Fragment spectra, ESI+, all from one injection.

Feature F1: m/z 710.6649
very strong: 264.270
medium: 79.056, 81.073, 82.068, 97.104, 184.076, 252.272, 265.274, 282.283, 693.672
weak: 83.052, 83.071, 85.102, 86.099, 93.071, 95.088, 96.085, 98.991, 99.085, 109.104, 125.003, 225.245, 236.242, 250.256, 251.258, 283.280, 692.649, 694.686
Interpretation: Tentatively the lipid Cer 44:1;O4 (C44H87NO5, [M+H]+). Elutes at 7.4 min.
Peak assignments: 79.056 = C6H7+ | 93.071 = C7H9+ | 264.270 = C18H34N+ | 282.283 = C18H36NO+ | 692.649 = C44H86NO4+ loss of H2O

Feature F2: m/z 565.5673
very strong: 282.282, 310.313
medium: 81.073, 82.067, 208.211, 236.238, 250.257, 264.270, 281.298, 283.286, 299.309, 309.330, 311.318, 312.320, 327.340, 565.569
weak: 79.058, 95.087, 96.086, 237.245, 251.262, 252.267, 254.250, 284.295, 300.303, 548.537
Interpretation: [M+H]+ of C36H72N2O2; probably N-[2-(hexadecanoylamino)ethyl]octadecanamide, CCCCCCCCCCCCCCCCCC(=O)NCCNC(=O)CCCCCCCCCCCCCCC or a near isomer. Elutes at 7.2 min.
Peak assignments: 236.238 = C16H30N+ | 264.270 = C18H34N+ | 281.298 = C18H37N2+ | 282.282 = C18H36NO+ | 299.309 = C18H39N2O+ | 309.330 = C20H41N2+ | 310.313 = C20H40NO+ | 327.340 = C20H43N2O+ | 565.569 = precursor
Candidates for C36H72N2O2 [M+H]+, with the chance of each: 71% N-[2-(hexadecanoylamino)ethyl]octadecanamide, CCCCCCCCCCCCCCCCCC(=O)NCCNC(=O)CCCCCCCCCCCCCCC | 29% other

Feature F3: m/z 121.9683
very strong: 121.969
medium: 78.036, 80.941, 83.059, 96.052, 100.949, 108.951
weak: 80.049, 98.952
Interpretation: Reads as inorganic or metal-containing ion. A better scan would help confirm this. Elutes at 7.0 min.

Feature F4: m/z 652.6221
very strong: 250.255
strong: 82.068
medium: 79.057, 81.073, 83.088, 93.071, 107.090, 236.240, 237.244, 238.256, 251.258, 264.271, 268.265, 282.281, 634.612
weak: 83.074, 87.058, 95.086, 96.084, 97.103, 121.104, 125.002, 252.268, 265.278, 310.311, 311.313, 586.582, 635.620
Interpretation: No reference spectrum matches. Formula candidates: C41H82NO4+, score 0.83. Top candidate: [M+H]+ of C41H81NO4. Under C41H82NO4+: main product ions: 634.612 C41H80NO3+, 310.311 C20H40NO+, 282.281 C18H36NO+, 268.265 C17H34NO+, 264.271 C18H34N+, 250.255 C17H32N+, 236.240 C16H30N+, 95.086 C7H11+, 93.071 C7H9+. Elutes at 7.3 min.

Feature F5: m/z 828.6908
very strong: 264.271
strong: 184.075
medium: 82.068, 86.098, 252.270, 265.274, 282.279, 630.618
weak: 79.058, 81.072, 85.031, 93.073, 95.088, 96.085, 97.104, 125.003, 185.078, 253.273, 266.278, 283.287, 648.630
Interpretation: Lipid HexCer 42:1;O3 (C48H93NO9, [M+H]+); chains and positions are not fixed. A better scan would help confirm this. Elutes at 7.4 min.
Peak assignments: 184.075 = C12H10NO+ | 252.270 = C17H34N+ | 264.271 = C18H34N+ | 282.279 = C18H36NO+ | 630.618 = C42H80NO2+

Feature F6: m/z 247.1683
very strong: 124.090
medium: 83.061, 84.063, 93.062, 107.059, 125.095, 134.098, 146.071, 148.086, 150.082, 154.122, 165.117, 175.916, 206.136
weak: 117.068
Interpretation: Ion formula C12H19N6+; adduct and structure open. A better scan would help confirm this. Much of the strong signal is not assigned to this ion. Elutes at 6.9 min.

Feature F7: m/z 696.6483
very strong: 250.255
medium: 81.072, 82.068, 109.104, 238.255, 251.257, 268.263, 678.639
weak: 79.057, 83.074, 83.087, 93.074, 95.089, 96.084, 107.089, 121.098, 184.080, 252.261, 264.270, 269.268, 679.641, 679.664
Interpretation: C43H86NO5+; most likely C43H85NO5 as [M+H]+. No structure assigned. Likely class: Sphingolipids. Elutes at 7.1 min.
Peak assignments: 83.087 = C6H11+ | 238.255 = C16H32N+ | 250.255 = C17H32N+ | 268.263 = C17H34NO+ | 678.639 = C43H84NO4+ loss of H2O

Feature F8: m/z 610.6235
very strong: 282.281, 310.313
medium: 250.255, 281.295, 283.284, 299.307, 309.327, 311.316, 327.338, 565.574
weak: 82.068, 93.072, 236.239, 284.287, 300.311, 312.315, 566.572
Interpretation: Ion formula probably C38H80N3O2+. This ion alone may not settle the call. Elutes at 7.3 min.
Peak assignments: 250.255 = C17H32N+ | 281.295 = C18H37N2+ | 282.281 = C18H36NO+ | 299.307 = C18H39N2O+ | 309.327 = C20H41N2+ | 310.313 = C20H40NO+ | 327.338 = C20H43N2O+

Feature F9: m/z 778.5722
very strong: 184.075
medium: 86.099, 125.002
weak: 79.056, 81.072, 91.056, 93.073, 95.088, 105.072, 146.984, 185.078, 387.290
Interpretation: Ion formula probably C45H81NO7P+. Likely class: Glycerophospholipids. Elutes at 6.5 min.
Peak assignments: 125.002 = C2H6O4P+

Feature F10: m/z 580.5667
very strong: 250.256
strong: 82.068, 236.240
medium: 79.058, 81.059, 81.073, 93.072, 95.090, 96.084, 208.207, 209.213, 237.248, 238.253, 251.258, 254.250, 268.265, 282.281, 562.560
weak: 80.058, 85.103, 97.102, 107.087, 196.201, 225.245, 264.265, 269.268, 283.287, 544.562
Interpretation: Ion formula C37H74NO3+; adduct and structure open. Much of the strong signal is not assigned to this ion. Elutes at 7.3 min.

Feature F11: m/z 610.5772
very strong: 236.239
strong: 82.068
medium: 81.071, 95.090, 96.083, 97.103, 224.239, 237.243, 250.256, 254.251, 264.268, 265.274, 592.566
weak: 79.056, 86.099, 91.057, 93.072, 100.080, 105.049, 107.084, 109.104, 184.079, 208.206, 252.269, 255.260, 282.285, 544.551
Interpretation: C38H76NO4+; most likely C38H75NO4 as [M+H]+. No structure assigned. Elutes at 6.4 min.
Peak assignments: 81.071 = C6H9+ | 93.072 = C7H9+ | 224.239 = C15H30N+ | 236.239 = C16H30N+ | 250.256 = C17H32N+ | 252.269 = C17H34N+ | 254.251 = C16H32NO+ | 264.268 = C18H34N+ | 592.566 = C38H74NO3+ loss of H2O

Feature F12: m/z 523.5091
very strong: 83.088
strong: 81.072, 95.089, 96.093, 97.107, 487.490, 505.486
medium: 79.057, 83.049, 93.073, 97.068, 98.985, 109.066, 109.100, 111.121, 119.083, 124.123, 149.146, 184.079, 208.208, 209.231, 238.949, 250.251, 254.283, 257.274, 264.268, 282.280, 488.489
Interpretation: Ion formula probably C34H67O3+. A better scan would help confirm this. Much of the strong signal is not assigned to this ion. Elutes at 6.8 min.

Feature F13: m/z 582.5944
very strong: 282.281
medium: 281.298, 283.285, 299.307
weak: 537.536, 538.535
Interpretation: [M+NH4]+ of C36H72N2O2; probably N-[2-(hexadecanoylamino)ethyl]octadecanamide, CCCCCCCCCCCCCCCCCC(=O)NCCNC(=O)CCCCCCCCCCCCCCC or a near isomer. Elutes at 6.7 min.
Peak assignments: 281.298 = C18H37N2+ | 282.281 = C18H36NO+ | 299.307 = C18H39N2O+
Candidates for C36H72N2O2 [M+NH4]+, with the chance of each: 71% N-[2-(hexadecanoylamino)ethyl]octadecanamide, CCCCCCCCCCCCCCCCCC(=O)NCCNC(=O)CCCCCCCCCCCCCCC | 29% other

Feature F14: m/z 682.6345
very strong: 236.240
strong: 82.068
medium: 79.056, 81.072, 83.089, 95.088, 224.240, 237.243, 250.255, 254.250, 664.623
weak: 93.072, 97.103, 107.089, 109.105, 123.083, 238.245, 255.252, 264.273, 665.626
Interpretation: Tentatively the lipid Cer 42:1;O4 (C42H83NO5, [M+H]+). Elutes at 6.8 min.
Peak assignments: 236.240 = C16H30N+ | 250.255 = C17H32N+ | 254.250 = C16H32NO+ | 664.623 = C42H82NO4+ loss of H2O

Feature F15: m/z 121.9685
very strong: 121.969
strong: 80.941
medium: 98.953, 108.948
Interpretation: Reads as inorganic or metal-containing ion. Elutes at 6.4 min.

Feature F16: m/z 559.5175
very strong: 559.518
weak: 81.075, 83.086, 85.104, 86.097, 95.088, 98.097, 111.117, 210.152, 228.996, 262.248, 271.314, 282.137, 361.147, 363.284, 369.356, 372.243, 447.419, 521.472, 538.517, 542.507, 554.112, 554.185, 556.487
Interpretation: Ion formula C34H68N2NaO2+; adduct and structure open. This ion alone may not settle the call. Elutes at 6.6 min.

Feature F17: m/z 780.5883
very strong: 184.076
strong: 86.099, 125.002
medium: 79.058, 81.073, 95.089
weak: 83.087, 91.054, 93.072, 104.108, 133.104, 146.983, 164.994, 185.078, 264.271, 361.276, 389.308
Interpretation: Ion formula probably C45H83NO7P+. Likely class: Glycerophospholipids. Elutes at 7.2 min.
Peak assignments: 389.308 = C25H41O3+

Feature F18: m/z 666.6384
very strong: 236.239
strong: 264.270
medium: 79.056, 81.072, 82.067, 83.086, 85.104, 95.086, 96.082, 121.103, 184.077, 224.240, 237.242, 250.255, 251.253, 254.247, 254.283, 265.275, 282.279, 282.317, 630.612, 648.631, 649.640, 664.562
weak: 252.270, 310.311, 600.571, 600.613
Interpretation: C42H84NO4+; most likely C42H83NO4 as [M+H]+. No structure assigned. Likely class: Sphingolipids. Elutes at 7.4 min.
Peak assignments: 79.056 = C6H7+ | 82.067 = C5H8N+ | 83.086 = C6H11+ | 95.086 = C7H11+ | 96.082 = C6H10N+ | 236.239 = C16H30N+ | 250.255 = C17H32N+ | 252.270 = C17H34N+ | 254.247 = C16H32NO+ | 254.283 = C17H36N+ | 264.270 = C18H34N+ | 282.279 = C18H36NO+ | 282.317 = C19H40N+ | 310.311 = C20H40NO+ | 600.571 = C40H74NO2+ loss of C2H10O2 | 600.613 = C41H78NO+ loss of CH6O3 | 648.631 = C42H82NO3+ loss of H2O

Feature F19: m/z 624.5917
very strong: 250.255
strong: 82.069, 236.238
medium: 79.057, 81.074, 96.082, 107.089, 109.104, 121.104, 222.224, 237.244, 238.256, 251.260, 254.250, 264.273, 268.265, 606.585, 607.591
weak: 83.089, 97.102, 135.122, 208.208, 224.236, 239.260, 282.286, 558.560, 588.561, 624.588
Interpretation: C39H78NO4+; most likely C39H77NO4 as [M+H]+. No structure assigned. Elutes at 6.7 min.
Peak assignments: 96.082 = C6H10N+ | 97.102 = C7H13+ | 208.208 = C14H26N+ | 222.224 = C15H28N+ | 224.236 = C15H30N+ | 236.238 = C16H30N+ | 238.256 = C16H32N+ | 250.255 = C17H32N+ | 254.250 = C16H32NO+ | 268.265 = C17H34NO+ | 606.585 = C39H76NO3+ loss of H2O | 624.588 = precursor

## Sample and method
Source: Mus musculus
Mass spectrometer: maXis
Preparation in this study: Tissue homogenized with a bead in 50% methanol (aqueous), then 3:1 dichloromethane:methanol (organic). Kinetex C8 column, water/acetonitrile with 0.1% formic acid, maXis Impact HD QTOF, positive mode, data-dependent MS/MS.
Sample: material: ear tissue
Dataset: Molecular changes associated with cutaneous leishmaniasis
